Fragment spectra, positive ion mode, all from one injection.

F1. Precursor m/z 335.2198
55.0544,"0.044"[C4H7+]  67.0541,"0.077"[C5H7+]  69.0697,"0.050"[C5H9+]  69.9970,"0.035"  79.0541,"0.078"[C6H7+]  81.0333,"0.038"[C5H5O+]  81.0700,"0.109"[C6H9+]  91.0542,"0.097"[C7H7+]  93.0698,"0.050"[C7H9+]  95.0491,"0.062"[C6H7O+]  105.0700,"0.091"[C8H9+]  107.0487,"0.044"[C7H7O+]  109.1012,"0.038"[C8H13+]  117.0695,"0.056"[C9H9+]  130.1392,"0.038"  131.0704,"0.039"[C6H11O3+]  133.0641,"0.037"[C9H9O+]  133.1010,"0.048"[C10H13+]  159.0806,"0.061"[C11H11O+]  173.0957,"0.055"[C12H13O+]  197.1619,"0.038"  215.1426,"0.056"[C15H19O+]  289.2171,"0.042"  299.2004,"0.089"  317.2098,"0.114"  335.2188,"1.000"[C18H32NaO4+ precursor].
ID: Best ion formula, uncertain: C18H32NaO4+. This ion alone may not settle the call. Confidence 0.84. tR 381 s.

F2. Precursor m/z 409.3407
67.0542,"0.081"[C5H7+]  69.0699,"0.081"[C5H9+]  79.0541,"0.059"[C6H7+]  81.0698,"0.123"[C6H9+]  84.0807,"1.000"[C5H10N+]  91.0543,"0.035"  93.0696,"0.087"[C7H9+]  95.0852,"0.082"[C7H11+]  105.0698,"0.056"[C8H9+]  107.0488,"0.038"  107.0853,"0.033"  109.1011,"0.042"[C8H13+]  112.9997,"0.073"  119.0855,"0.033"  129.1021,"0.251"[C6H13N2O+]  130.0863,"0.235"[C6H12NO2+]  131.0851,"0.035"  133.1006,"0.032"  145.1010,"0.050"[C11H13+]  147.1130,"0.076"[C6H15N2O2+]  169.0260,"0.056"  285.1353,"0.032"  286.1419,"0.052"  310.2591,"0.060"  356.2650,"0.064"  374.2773,"0.119"  392.2858,"0.035"  409.3419,"0.490"[C24H45N2O3+ precursor].
ID: Likely formula C24H44N2O3 ([M+H]+, ion C24H45N2O3+). Confidence 0.90. tR 396 s.

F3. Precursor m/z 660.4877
57.0701,"0.261"[C4H9+]  69.0698,"0.030"  71.0855,"0.278"[C5H11+]  73.0648,"0.091"[C4H9O+]  83.0855,"0.040"[C6H11+]  85.1011,"0.252"[C6H13+]  87.0440,"0.077"[C4H7O2+]  89.0596,"1.000"[C4H9O2+]  99.1167,"0.037"  117.0910,"0.086"[C6H13O2+]  131.0703,"0.030"  133.0859,"0.482"[C6H13O3+]  141.1637,"0.032"  161.1166,"0.031"  177.1119,"0.193"[C8H17O4+]  185.1899,"0.069"[C12H25O+]  221.1383,"0.040"  229.2159,"0.105"[C14H29O2+]  273.2417,"0.079"[C16H33O3+]  643.4598,"0.083"[C32H67O12+ (loss of NH3)]  660.4859,"0.075"[C32H70NO12+ precursor].
ID: [M+NH4]+ of C32H66O12; a weak lead is CCCCCCCCCCOCCOCCOCCOCCOCCOCCOCCOCCOCCOCCOCCO or something close to it. Confidence 0.60. tR 452 s.
Chance of each structure for C32H66O12 [M+NH4]+: CCCCCCCCCCOCCOCCOCCOCCOCCOCCOCCOCCOCCOCCOCCO, p=0.60; none of these, p=0.40

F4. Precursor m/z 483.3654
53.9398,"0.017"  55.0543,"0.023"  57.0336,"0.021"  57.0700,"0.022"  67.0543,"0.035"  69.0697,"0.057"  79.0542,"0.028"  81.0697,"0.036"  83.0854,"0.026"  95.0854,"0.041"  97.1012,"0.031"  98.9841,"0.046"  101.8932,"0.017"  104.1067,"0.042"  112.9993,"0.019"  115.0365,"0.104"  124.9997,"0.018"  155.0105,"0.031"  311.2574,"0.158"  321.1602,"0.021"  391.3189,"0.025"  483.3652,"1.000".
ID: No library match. Formula: undetermined. Fragments with one fitting formula: 104.1067 C5H14NO+, 97.1012 C7H13+, 95.0854 C7H11+, 83.0854 C6H11+, 81.0697 C6H9+, 79.0542 C6H7+, 69.0697 C5H9+, 67.0543 C5H7+, 57.0700 C4H9+, 57.0336 C3H5O+, 55.0543 C4H7+. tR 526 s.

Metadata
Source: Mus musculus
Acquired on: Q Exactive
Project: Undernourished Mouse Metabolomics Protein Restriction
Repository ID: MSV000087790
